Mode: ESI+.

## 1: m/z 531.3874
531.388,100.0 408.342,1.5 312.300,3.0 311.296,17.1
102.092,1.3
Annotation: Tentative composition C27H56NaO8+. Class: Organooxygen compounds. This ion alone may not settle the call. (p = 0.73). RT 7.5 min.
Fragment ions: m/z 531.388 C27H56NaO8+ precursor; m/z 311.296 C20H39O2+

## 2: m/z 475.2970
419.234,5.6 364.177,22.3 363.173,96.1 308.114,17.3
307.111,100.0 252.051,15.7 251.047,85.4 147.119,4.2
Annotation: [M+H]+ of C28H43O4P; best candidate, uncertain: bis(2,4-ditert-butylphenyl) hydrogen phosphate, CC(C)(C)c1ccc(OP(=O)(O)Oc2ccc(C(C)(C)C)cc2C(C)(C)C)c(C(C)(C)C)c1. (p = 0.57). RT 7.8 min.
Fragment ions: m/z 363.173 C20H28O4P+; m/z 307.111 C16H20O4P+; m/z 251.047 C12H12O4P+; m/z 147.119 C11H15+
Ranked candidates for C28H43O4P [M+H]+: bis(2,4-ditert-butylphenyl) hydrogen phosphate, CC(C)(C)c1ccc(OP(=O)(O)Oc2ccc(C(C)(C)C)cc2C(C)(C)C)c(C(C)(C)C)c1: 0.57; not listed: 0.43

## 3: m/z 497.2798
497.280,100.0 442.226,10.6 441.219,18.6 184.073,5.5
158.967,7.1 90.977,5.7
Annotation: [M+H]+ of C24H40N4O5S; best candidate, uncertain: Cc1c(C)c(S(=O)(=O)NC(N)=NCCCC(N)C(=O)OC(C)(C)C)c(C)c2c1OC(C)(C)CC2. A better scan would help confirm this. (p = 0.53). RT 7.8 min.
Fragment ions: m/z 497.280 C24H41N4O5S+ precursor; m/z 441.219 C20H33N4O5S+; m/z 184.073 C7H10N3O3+
Ranked candidates for C24H40N4O5S [M+H]+: Cc1c(C)c(S(=O)(=O)NC(N)=NCCCC(N)C(=O)OC(C)(C)C)c(C)c2c1OC(C)(C)CC2: 0.53; not listed: 0.47

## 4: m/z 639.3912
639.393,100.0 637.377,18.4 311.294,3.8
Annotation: Tentative composition C36H56NaO8+. A better scan would help confirm this. RT 8.1 min.

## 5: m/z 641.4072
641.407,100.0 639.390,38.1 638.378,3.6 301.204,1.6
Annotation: Tentative composition C36H58NaO8+. A better scan would help confirm this. RT 8.3 min.

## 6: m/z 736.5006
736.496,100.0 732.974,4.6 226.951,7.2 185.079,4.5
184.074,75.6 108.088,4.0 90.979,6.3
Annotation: Tentative composition C41H71NO8P+. Class: Glycerophospholipids. A better scan would help confirm this. (p = 0.87). RT 8.5 min.
Fragment ions: m/z 736.496 C41H71NO8P+ precursor; m/z 184.074 C5H15NO4P+

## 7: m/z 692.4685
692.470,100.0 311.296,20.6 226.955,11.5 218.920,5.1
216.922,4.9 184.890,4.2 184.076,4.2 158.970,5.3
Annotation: Tentative composition C39H67NO7P+. A better scan would help confirm this. (p = 0.87). RT 8.7 min.
Fragment ions: m/z 692.470 C39H67NO7P+ precursor; m/z 311.296 C20H39O2+; m/z 158.970 CH4O7P+

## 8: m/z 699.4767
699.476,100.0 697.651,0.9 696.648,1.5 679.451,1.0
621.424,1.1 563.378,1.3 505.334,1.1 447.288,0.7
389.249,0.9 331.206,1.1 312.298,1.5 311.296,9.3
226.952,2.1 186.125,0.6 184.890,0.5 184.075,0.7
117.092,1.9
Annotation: Tentative composition C37H68N2O8P+. RT 9.0 min.
Fragment ions: m/z 699.476 C37H68N2O8P+ precursor; m/z 621.424 C31H62N2O8P+; m/z 311.296 C20H39O2+; m/z 184.075 C5H15NO4P+; m/z 117.092 C6H13O2+

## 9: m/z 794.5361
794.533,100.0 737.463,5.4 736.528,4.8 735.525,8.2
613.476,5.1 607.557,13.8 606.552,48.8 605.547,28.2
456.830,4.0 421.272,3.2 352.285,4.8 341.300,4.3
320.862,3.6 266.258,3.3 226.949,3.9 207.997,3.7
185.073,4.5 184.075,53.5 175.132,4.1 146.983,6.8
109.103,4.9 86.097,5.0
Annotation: Tentative composition C44H77NO9P+. (p = 0.50). RT 9.0 min.
Fragment ions: m/z 794.533 C44H77NO9P+ precursor; m/z 736.528 C42H75NO7P+; m/z 606.552 C38H72NO4+; m/z 352.285 C21H38NO3+; m/z 184.075 C5H15NO4P+; m/z 109.103 C8H13+; m/z 86.097 C5H12N+

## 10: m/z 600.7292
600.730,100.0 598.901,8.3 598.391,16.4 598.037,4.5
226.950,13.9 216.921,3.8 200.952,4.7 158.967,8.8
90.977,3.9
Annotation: Reads as inorganic or metal-containing ion. (p = 0.80). RT 9.1 min.

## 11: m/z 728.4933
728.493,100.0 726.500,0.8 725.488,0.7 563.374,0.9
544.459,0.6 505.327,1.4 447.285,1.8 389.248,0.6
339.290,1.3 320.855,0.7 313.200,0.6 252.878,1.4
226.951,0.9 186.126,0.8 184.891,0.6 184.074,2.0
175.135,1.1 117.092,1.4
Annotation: Tentatively the lipid PS O-33:4 (C39H70NO9P, [M+H]+). A better scan would help confirm this. (p = 0.66). RT 9.2 min.
Fragment ions: m/z 728.493 C39H71NO9P+ precursor; m/z 339.290 C21H39O3+; m/z 313.200 C24H25+; m/z 184.074 C5H15NO4P+; m/z 175.135 C9H19O3+; m/z 117.092 C6H13O2+

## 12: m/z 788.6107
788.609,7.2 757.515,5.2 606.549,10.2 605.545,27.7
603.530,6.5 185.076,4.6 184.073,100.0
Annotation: Likely formula C44H86NO8P ([M+H]+, ion C44H87NO8P+). Class: Glycerophospholipids. (p = 0.90). RT 9.3 min.

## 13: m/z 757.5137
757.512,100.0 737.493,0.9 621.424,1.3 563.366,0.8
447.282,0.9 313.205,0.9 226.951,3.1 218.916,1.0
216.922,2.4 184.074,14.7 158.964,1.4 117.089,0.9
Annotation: Tentatively the lipid PS O-34:5 (C40H70NO9P, [M+NH4]+). A better scan would help confirm this. (p = 0.65). RT 9.4 min.
Fragment ions: m/z 757.512 C40H74N2O9P+ precursor; m/z 621.424 C31H62N2O8P+; m/z 447.282 C26H39O6+; m/z 184.074 C5H15NO4P+

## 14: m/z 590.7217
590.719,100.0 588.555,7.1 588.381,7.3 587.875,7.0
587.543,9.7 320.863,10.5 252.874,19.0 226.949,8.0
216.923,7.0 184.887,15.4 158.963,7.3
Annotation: Reads as inorganic or metal-containing ion. (p = 0.80). RT 9.4 min.

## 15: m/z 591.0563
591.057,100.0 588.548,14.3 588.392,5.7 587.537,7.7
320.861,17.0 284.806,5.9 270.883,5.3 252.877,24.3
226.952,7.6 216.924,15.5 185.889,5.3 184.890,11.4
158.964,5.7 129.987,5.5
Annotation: Reads as inorganic or metal-containing ion. A better scan would help confirm this. (p = 0.78). RT 9.4 min.

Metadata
Source: Mus musculus
Instrument: impact
Preparation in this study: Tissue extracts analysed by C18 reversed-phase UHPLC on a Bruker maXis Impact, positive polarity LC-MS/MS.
Sample: method: C18 RP-UHPLC positive maXis Impact; treatment: Trichomonas colonization; material: vagina
